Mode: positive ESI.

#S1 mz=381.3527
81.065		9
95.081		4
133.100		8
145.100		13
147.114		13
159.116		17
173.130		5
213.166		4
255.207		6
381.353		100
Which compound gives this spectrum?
Ion formula probably C28H45+. (p = 0.67). Retention time: 5.0 min.
Peaks: m/z 381.353 C28H45+ precursor; m/z 255.207 C19H27+; m/z 173.130 C13H17+; m/z 159.116 C12H15+; m/z 145.100 C11H13+; m/z 133.100 C10H13+

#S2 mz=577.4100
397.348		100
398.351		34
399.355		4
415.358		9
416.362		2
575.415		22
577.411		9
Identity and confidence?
Ion formula probably C34H57O7+. This scan alone may not settle the call. (p = 0.78). Retention time: 5.1 min.
Peaks: m/z 577.411 C34H57O7+ precursor; m/z 415.358 C28H47O2+; m/z 397.348 C28H45O+
Ranked candidates for C34H56O7 [M+H]+: 0.16 CC1CCC2(CC3CC4C5CCC6CC(OC7OC(CO)C(O)C(O)C7O)CCC6(C)C5CCC4(C)C3C2C)OC1; 0.10 CC(C)C(C)CCC(C)C1CCC2C3CC=C4CC(OC5OC(CO)C(O)C(O)C5O)CCC4(C)C3C(=O)CC12C; 0.74 other

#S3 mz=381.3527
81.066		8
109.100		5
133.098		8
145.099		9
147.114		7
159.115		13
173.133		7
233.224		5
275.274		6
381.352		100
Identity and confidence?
Ion formula probably C28H45+. (p = 0.57). Retention time: 5.0 min.
Peaks: m/z 381.352 C28H45+ precursor; m/z 275.274 C20H35+; m/z 233.224 C17H29+; m/z 173.133 C13H17+; m/z 159.115 C12H15+; m/z 145.099 C11H13+; m/z 109.100 C8H13+

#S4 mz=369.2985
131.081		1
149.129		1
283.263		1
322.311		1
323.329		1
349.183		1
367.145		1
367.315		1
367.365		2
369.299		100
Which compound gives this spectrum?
Ion formula probably C22H41O4+. This scan alone may not settle the call. Retention time: 5.1 min.

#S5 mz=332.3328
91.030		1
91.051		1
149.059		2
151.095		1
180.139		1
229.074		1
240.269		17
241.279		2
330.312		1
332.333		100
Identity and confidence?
[M]+ of C23H42N; probably Benzyl-dimethyl-tetradecylammonium, CCCCCCCCCCCCCC[N+](C)(C)Cc1ccccc1 or a near isomer. Likely class: Benzene and substituted derivatives. (p = 0.88). Retention time: 5.1 min.
Peaks: m/z 332.333 C23H42N+ precursor; m/z 240.269 C16H34N+
Ranked candidates: 0.39 Benzyl-dimethyl-tetradecylammonium, CCCCCCCCCCCCCC[N+](C)(C)Cc1ccccc1 as [M]+; 0.04 N-benzylhexadecan-1-amine, CCCCCCCCCCCCCCCCNCc1ccccc1 as [M+H]+; 0.57 other

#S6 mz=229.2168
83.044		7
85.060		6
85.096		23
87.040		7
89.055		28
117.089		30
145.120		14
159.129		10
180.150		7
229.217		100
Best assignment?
Ion formula probably C14H29O2+. Retention time: 5.1 min.

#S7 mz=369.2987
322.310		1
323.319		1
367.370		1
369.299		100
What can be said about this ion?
Ion formula probably C22H41O4+. This scan alone may not settle the call. Retention time: 5.1 min.

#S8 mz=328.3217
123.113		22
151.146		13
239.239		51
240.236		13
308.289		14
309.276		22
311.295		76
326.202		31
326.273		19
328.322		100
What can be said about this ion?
Ion formula probably C20H42NO2+. Retention time: 5.1 min.

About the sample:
Organism: Homo sapiens
Acquired on: maXis
This injection: material: skin; clinical group: healthy
Project: DrugMetabolism
Tags: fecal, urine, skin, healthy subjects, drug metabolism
